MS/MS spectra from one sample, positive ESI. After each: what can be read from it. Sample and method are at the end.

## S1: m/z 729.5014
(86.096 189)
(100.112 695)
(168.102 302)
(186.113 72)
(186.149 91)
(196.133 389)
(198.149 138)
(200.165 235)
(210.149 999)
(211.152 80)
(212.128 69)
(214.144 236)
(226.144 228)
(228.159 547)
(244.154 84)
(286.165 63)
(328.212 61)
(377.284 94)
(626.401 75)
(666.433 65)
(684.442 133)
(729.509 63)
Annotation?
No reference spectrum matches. Candidate ion formulas, none certain: C40H70N2NaO8+ (97% of fragment height). Losses from the precursor: C2H7N to 684.442. Fragments with one fitting formula: 100.112 C6H14N+, 86.096 C5H12N+. Retention 7.2 min.

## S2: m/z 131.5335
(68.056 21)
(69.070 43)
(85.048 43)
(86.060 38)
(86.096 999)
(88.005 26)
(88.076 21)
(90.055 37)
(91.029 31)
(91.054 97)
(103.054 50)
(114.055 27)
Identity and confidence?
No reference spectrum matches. No confident formula. Retention 7.2 min.

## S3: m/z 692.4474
(81.070 141) = C6H9+
(95.086 368) = C7H11+
(97.101 107) = C7H13+
(98.060 193) = C5H8NO+
(107.086 103) = C8H11+
(116.071 999) = C5H10NO2+
(123.080 288) = C8H11O+
(140.107 210) = C8H14NO+
(151.075 149) = C9H11O2+
(156.065 153) = C7H10NO3+
(156.102 123) = C8H14NO2+
(170.081 95) = C8H12NO3+
(170.117 169) = C9H16NO2+
(271.129 148) = C12H19N2O5+
(285.258 108) = C21H33+
(299.123 162) = C13H19N2O6+
(303.268 960) = C21H35O+
(304.271 115)
(358.310 179) = C24H40NO+
(359.293 138) = C22H37N3O+•
(376.321 912) = C24H42NO2+
(377.326 113)
Identity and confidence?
Best ion formula, uncertain: C37H62N3O9+. Retention 7.2 min.
Ranked candidates for C37H58N2O9 [M+NH4]+: CC(N)C(=O)OCCOC(=O)C12CCC(C)(C)CC1C1=CCC3C4(C)CCC(OC(=O)CO[N+](=O)[O-])C(C)(C)C4CCC3(C)C1(C)CC2, p=38% | other, p=62%

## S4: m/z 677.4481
(69.034 221) = C4H5O+
(81.070 210) = C6H9+
(84.044 168) = C4H6NO+
(95.086 454) = C7H11+
(101.071 167) = C4H9N2O+
(109.101 164) = C8H13+
(116.071 195) = C5H10NO2+
(123.080 247) = C8H11O+
(130.050 179) = C5H8NO3+
(140.107 160) = C8H14NO+
(147.076 241) = C5H11N2O3+
(155.081 160) = C7H11N2O2+
(156.065 970) = C7H10NO3+
(162.076 150) = C6H12NO4+
(173.092 372) = C7H13N2O3+
(232.129 386) = C9H18N3O4+
(247.129 219) = C10H19N2O5+
(284.124 287) = C12H18N3O5+
(303.268 999) = C21H35O+
(304.271 316)
(359.293 196) = C24H39O2+
(376.321 561) = C24H42NO2+
Annotation?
Best ion formula, uncertain: C36H61N4O8+. Retention 7.2 min.

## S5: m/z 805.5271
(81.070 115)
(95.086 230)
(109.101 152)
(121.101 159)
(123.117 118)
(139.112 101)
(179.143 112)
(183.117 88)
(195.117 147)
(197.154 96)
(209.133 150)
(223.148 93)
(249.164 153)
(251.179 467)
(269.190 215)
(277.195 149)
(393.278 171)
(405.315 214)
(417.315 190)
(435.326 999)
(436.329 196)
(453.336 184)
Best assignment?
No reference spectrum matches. No confident formula. Fragments with one fitting formula: 139.112 C9H15O+, 123.117 C9H15+, 121.101 C9H13+, 109.101 C8H13+, 95.086 C7H11+, 81.070 C6H9+. Retention 7.3 min.

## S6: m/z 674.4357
(69.034 153) = C4H5O+
(81.070 161) = C6H9+
(83.086 137) = C6H11+
(95.049 116) = C6H7O+
(95.086 305) = C7H11+
(98.060 217) = C5H8NO+
(116.071 592) = C5H10NO2+
(123.081 122) = C8H11O+
(144.066 255) = C6H10NO3+
(155.081 394) = C7H11N2O2+
(162.076 474) = C6H12NO4+
(164.071 327) = C9H10NO2+
(201.124 154) = C9H17N2O3+
(229.118 122) = C10H17N2O4+
(247.129 999) = C10H19N2O5+
(298.140 135) = C13H20N3O5+
(303.268 715) = C21H35O+
(359.294 258) = C24H39O2+
(377.305 290) = C24H41O3+
(428.316 175) = C27H42NO3+
(513.369 145) = C31H49N2O4+
(674.436 176) = C37H60N3O8+ (precursor)
Annotation?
Tentatively Fusaristatin B, C=C1NC(=O)C(C)C(CCC(C)C(=O)C=CC(C)=CCCC(C)CCCCCC)OC(=O)C(CCCC(=O)O)NC(=O)C(C)CNC1=O or a related isomer (C37H59N3O8, [M+H]+). Retention 7.3 min.
Ranked candidates for C37H59N3O8 [M+H]+: Fusaristatin B, C=C1NC(=O)C(C)C(CCC(C)C(=O)C=CC(C)=CCCC(C)CCCCCC)OC(=O)C(CCCC(=O)O)NC(=O)C(C)CNC1=O, p=38% | other, p=62%

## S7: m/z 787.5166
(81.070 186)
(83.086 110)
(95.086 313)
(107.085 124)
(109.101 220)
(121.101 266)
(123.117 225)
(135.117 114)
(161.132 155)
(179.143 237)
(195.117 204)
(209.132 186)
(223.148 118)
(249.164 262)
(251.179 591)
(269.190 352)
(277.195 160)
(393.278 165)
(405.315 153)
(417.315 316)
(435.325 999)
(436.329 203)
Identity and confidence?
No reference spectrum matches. No confident formula. Fragments with one fitting formula: 161.132 C12H17+, 135.117 C10H15+, 123.117 C9H15+, 121.101 C9H13+, 109.101 C8H13+, 107.085 C8H11+, 95.086 C7H11+, 83.086 C6H11+, 81.070 C6H9+. Retention 7.3 min.

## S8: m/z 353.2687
(57.070 171) = C4H9+
(69.070 271) = C5H9+
(81.070 415) = C6H9+
(83.086 430) = C6H11+
(90.055 302)
(93.070 279) = C7H9+
(95.085 459) = C7H11+
(97.101 250) = C7H13+
(99.044 637) = C5H7O2+
(107.085 293) = C8H11+
(109.065 259) = C7H9O+
(109.101 289) = C8H13+
(121.101 364) = C9H13+
(123.117 180) = C9H15+
(127.039 999) = C6H7O3+
(133.101 150) = C10H13+
(135.117 158) = C10H15+
(147.117 154) = C11H15+
(217.195 225) = C16H25+
(235.206 647) = C16H27O+
(261.221 259) = C18H29O+ (C3H8O3 lost)
(335.257 479) = C21H35O3+ (H2O lost)
Which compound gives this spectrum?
Likely formula C21H36O4 ([M+H]+, ion C21H37O4+). Retention 7.4 min.

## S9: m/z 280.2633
(55.055 191) = C4H7+
(57.070 168) = C4H9+
(67.054 304) = C5H7+
(69.070 464) = C5H9+
(81.070 623) = C6H9+
(83.086 454) = C6H11+
(95.086 716) = C7H11+
(97.101 370) = C7H13+
(107.086 166) = C8H11+
(109.101 543) = C8H13+
(114.091 178) = C6H12NO+
(121.101 207) = C9H13+
(123.117 299) = C9H15+
(133.101 186) = C10H13+
(135.117 206) = C10H15+
(147.117 187) = C11H15+
(149.132 195) = C11H17+
(161.132 169)
(163.148 168) = C12H19+
(245.226 640) = C18H29+ (H2O + NH3 lost)
(263.237 999) = C18H31O+ (NH3 lost)
(280.263 977) = C18H34NO+ (precursor)
Best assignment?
Tentatively the lipid FA 18:2 amide (C18H33NO, [M+H]+). Retention 7.4 min.

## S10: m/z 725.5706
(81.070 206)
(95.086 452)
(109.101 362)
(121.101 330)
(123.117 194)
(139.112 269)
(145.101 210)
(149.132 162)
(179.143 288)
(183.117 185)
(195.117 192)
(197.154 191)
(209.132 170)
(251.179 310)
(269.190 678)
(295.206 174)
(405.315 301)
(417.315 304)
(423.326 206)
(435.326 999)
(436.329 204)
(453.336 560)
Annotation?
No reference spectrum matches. Candidate ion formulas, none certain: C46H77O6+ (91% of fragment height). The first would be C46H76O6 as [M+H]+. If C46H77O6+: fragment formulas: 453.336 C30H45O3+, 435.326 C30H43O2+, 423.326 C29H43O2+, 405.315 C29H41O+, 295.206 C21H27O+, 269.190 C19H25O+, 251.179 C19H23+, 209.132 C16H17+, 197.154 C12H21O2+, 195.117 C15H15+, 183.117 C14H15+, 179.143 C12H19O+, 149.132 C11H17+, 145.101 C11H13+, 139.112 C9H15O+, 123.117 C9H15+, 121.101 C9H13+, 109.101 C8H13+, 95.086 C7H11+, 81.070 C6H9+. Retention 7.5 min.

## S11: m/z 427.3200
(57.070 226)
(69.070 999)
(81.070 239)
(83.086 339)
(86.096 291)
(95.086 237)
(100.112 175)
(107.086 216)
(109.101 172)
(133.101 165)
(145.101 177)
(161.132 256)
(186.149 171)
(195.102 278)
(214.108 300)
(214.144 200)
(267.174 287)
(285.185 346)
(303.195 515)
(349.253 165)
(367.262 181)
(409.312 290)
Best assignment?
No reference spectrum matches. No confident formula. Fragments with one fitting formula: 161.132 C12H17+, 145.101 C11H13+, 133.101 C10H13+, 109.101 C8H13+, 107.086 C8H11+, 100.112 C6H14N+, 95.086 C7H11+, 86.096 C5H12N+, 83.086 C6H11+, 81.070 C6H9+, 69.070 C5H9+, 57.070 C4H9+. Retention 7.5 min.

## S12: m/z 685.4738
(86.096 45) = C5H12N+
(100.112 999) = C6H14N+
(101.115 48)
(126.091 29)
(182.154 30)
(184.170 200) = C11H22NO+
(185.173 25)
(186.149 68) = C10H20NO2+
(196.133 71) = C11H18NO2+
(200.164 183) = C11H22NO2+
(210.149 776) = C12H20NO2+
(211.152 43)
(212.164 426) = C12H22NO2+
(213.168 67)
(214.144 75) = C11H20NO3+
(228.159 454) = C12H22NO3+
(314.196 30)
(328.211 59) = C17H30NO5+
(413.300 24)
(441.295 29)
(541.347 26)
(668.447 62) = C35H62N3O9+ (NH3 lost)
Best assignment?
Likely formula C35H61N3O9 ([M+NH4]+, ion C35H65N4O9+). Class: Peptidomimetics. Retention 7.6 min.
Ranked candidates for C35H61N3O9 [M+NH4]+: Enniatin A1, CCC(C)C1C(=O)OC(C(C)C)C(=O)N(C)C(C(C)CC)C(=O)OC(C(C)C)C(=O)N(C)C(C(C)C)C(=O)OC(C(C)C)C(=O)N1C, p=10% | CCC(C)C1C(=O)OC(C(C)C)C(=O)N(C)C(CC(C)C)C(=O)OC(C(C)C)C(=O)N(C)C(C(C)C)C(=O)OC(C(C)C)C(=O)N1C, p=3% | other, p=87%

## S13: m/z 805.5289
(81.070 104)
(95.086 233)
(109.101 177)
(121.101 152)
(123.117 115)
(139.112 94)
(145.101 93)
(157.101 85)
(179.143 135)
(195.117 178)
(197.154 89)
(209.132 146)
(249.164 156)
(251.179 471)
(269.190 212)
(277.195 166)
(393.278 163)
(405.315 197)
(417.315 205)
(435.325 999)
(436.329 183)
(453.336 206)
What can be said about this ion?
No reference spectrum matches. No confident formula. Fragments with one fitting formula: 157.101 C12H13+, 145.101 C11H13+, 139.112 C9H15O+, 123.117 C9H15+, 121.101 C9H13+, 109.101 C8H13+, 95.086 C7H11+, 81.070 C6H9+. Retention 7.6 min.

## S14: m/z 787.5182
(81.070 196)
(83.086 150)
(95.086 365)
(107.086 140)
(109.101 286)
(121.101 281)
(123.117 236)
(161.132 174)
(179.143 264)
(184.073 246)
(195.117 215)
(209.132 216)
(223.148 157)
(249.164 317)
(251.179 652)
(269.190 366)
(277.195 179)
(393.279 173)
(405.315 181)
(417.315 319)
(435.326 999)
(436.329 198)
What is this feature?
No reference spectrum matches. No confident formula. Fragments with one fitting formula: 161.132 C12H17+, 123.117 C9H15+, 121.101 C9H13+, 109.101 C8H13+, 107.086 C8H11+, 95.086 C7H11+, 83.086 C6H11+, 81.070 C6H9+. Retention 7.7 min.

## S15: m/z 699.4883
(86.096 372) = C5H12N+
(100.112 416) = C6H14N+
(182.118 82) = C10H16NO2+
(186.149 217) = C10H20NO2+
(196.133 999) = C11H18NO2+
(197.137 70)
(200.128 51) = C10H18NO3+
(200.164 192) = C11H22NO2+
(210.149 907) = C12H20NO2+
(211.152 65)
(214.144 621) = C11H20NO3+
(215.147 46)
(228.159 479) = C12H22NO3+
(314.196 207) = C16H28NO5+
(328.211 95) = C17H30NO5+
(427.280 51) = C22H39N2O6+
(441.296 56) = C23H41N2O6+
(527.332 75) = C27H47N2O8+
(541.349 77) = C28H49N2O8+
(654.432 323) = C34H60N3O9+ (C2H7N lost)
(655.434 74)
(699.488 105) = C36H67N4O9+ (precursor)
Which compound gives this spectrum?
Best ion formula, uncertain: C36H67N4O9+. Retention 7.7 min.

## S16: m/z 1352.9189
(100.112 249) = C6H14N+
(168.102 20)
(186.149 74) = C10H20NO2+
(196.133 466) = C11H18NO2+
(200.164 158) = C11H22NO2+
(210.149 999) = C12H20NO2+
(211.152 33)
(214.143 239) = C11H20NO3+
(228.159 452) = C12H22NO3+
(314.196 53) = C16H28NO5+
(328.211 159) = C17H30NO5+
(428.264 23)
(441.295 58) = C23H41N2O6+
(455.311 34)
(459.306 20)
(541.348 89)
(555.363 53)
(668.447 789)
(669.450 97)
(685.473 25)
Annotation?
Tentatively CCC(C)C1C(=O)OC(C(C)C)C(=O)N(C)C(CC(C)C)C(=O)OC(C(C)C)C(=O)N(C)C(C(C)C)C(=O)OC(C(C)C)C(=O)N1C or a related isomer (C35H61N3O9, [2M+NH4]+). Class: Peptidomimetics. Another ion of the same compound would help confirm this. Retention 7.7 min.

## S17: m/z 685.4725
(86.096 131) = C5H12N+
(100.112 309) = C6H14N+
(186.149 70) = C10H20NO2+
(196.133 405) = C11H18NO2+
(200.165 167) = C11H22NO2+
(210.149 999) = C12H20NO2+
(211.152 28)
(214.144 246) = C11H20NO3+
(228.160 461) = C12H22NO3+
(314.196 72) = C16H28NO5+
(328.212 115) = C17H30NO5+
(441.296 56) = C23H41N2O6+
(455.311 21)
(541.348 102) = C28H49N2O8+
(555.364 36)
(668.448 218) = C35H62N3O9+ (NH3 lost)
(669.451 21)
What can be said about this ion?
Likely formula C35H61N3O9 ([M+NH4]+, ion C35H65N4O9+). Class: Peptidomimetics. Retention 7.8 min.
Ranked candidates for C35H61N3O9 [M+NH4]+: Enniatin A1, CCC(C)C1C(=O)OC(C(C)C)C(=O)N(C)C(C(C)CC)C(=O)OC(C(C)C)C(=O)N(C)C(C(C)C)C(=O)OC(C(C)C)C(=O)N1C, p=10% | CCC(C)C1C(=O)OC(C(C)C)C(=O)N(C)C(CC(C)C)C(=O)OC(C(C)C)C(=O)N(C)C(C(C)C)C(=O)OC(C(C)C)C(=O)N1C, p=3% | other, p=87%

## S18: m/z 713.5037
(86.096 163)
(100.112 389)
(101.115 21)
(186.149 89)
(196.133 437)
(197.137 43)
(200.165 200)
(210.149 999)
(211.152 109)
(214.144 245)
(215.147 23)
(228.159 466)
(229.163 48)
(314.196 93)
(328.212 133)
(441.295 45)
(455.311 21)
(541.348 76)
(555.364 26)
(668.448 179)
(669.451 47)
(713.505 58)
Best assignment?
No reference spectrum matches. No confident formula. Losses from the precursor: C2H7N to 668.448. Fragments with one fitting formula: 100.112 C6H14N+, 86.096 C5H12N+. Retention 7.8 min.

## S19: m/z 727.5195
(100.112 363) = C6H14N+
(168.102 20)
(200.165 176) = C11H22NO2+
(210.149 999) = C12H20NO2+
(211.152 92)
(228.159 443) = C12H22NO3+
(229.163 42)
(328.212 118) = C17H30NO5+
(455.311 38)
(555.363 50) = C29H51N2O8+
(682.462 88) = C36H64N3O9+ (C2H7N lost)
(727.521 34) = C38H71N4O9+ (precursor)
What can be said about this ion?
Best ion formula, uncertain: C38H71N4O9+. Retention 7.9 min.

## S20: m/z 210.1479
(55.055 14)
(69.070 25) = C5H9+
(98.096 155) = C6H12N+
(100.112 444) = C6H14N+
(101.115 10)
(122.096 16)
(123.117 14)
(126.055 31) = C6H8NO2+ (C6H12 lost)
(126.091 15)
(154.086 16)
(166.086 161) = C9H12NO2+ (C3H8 lost)
(166.159 15)
(168.102 35) = C9H14NO2+ (C3H6 lost)
(180.102 12)
(181.110 21)
(182.154 12)
(195.125 27)
(210.149 999) = C12H20NO2+ (precursor)
What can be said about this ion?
Best ion formula, uncertain: C12H20NO2+. May be an in-source fragment. Retention 8.0 min.

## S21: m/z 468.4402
(57.070 55) = C4H9+
(62.060 268) = C2H8NO+
(81.070 44) = C6H9+
(83.086 27)
(84.081 57) = C5H10N+
(85.065 109) = C5H9O+
(102.091 274) = C5H12NO+
(123.117 66) = C9H15+
(128.107 22)
(184.170 22)
(311.294 678) = C20H39O2+
(312.298 77)
(328.321 142) = C20H42NO2+
(368.352 966) = C23H46NO2+
(369.355 138)
(468.441 999) = C29H58NO3+ (precursor)
Best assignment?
Likely CCCCCCCCCCCCCCCCCC(=O)OCCN1C(C)(C)CC(O)CC1(C)C or a close isomer (C29H57NO3, [M+H]+). Class: Fatty Acyls. Retention 8.1 min.
Ranked candidates for C29H57NO3 [M+H]+: CCCCCCCCCCCCCCCCCC(=O)OCCN1C(C)(C)CC(O)CC1(C)C, p=71% | other, p=29%

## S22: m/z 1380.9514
(100.112 245) = C6H14N+
(200.164 158) = C11H22NO2+
(210.149 999) = C12H20NO2+
(211.152 28)
(228.159 457) = C12H22NO3+
(328.211 147) = C17H30NO5+
(428.263 28)
(455.311 62) = C24H43N2O6+
(555.363 111)
(682.461 505)
(683.464 60)
What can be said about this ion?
Likely Enniatin A, CCC(C)C1C(=O)OC(C(C)C)C(=O)N(C)C(C(C)CC)C(=O)OC(C(C)C)C(=O)N(C)C(C(C)CC)C(=O)OC(C(C)C)C(=O)N1C or a close isomer (C36H63N3O9, [2M+NH4]+). Class: Peptidomimetics. Another ion of the same compound would help confirm this. Retention 8.1 min.

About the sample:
Source: Alternaria
Mass spectrometer: Q Exactive
Extract: ethyl acetate
Time: 3 weeks
Material: fungal culture extract
Method: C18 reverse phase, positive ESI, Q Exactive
Study: Chemical and Genetic Fungal Diversity
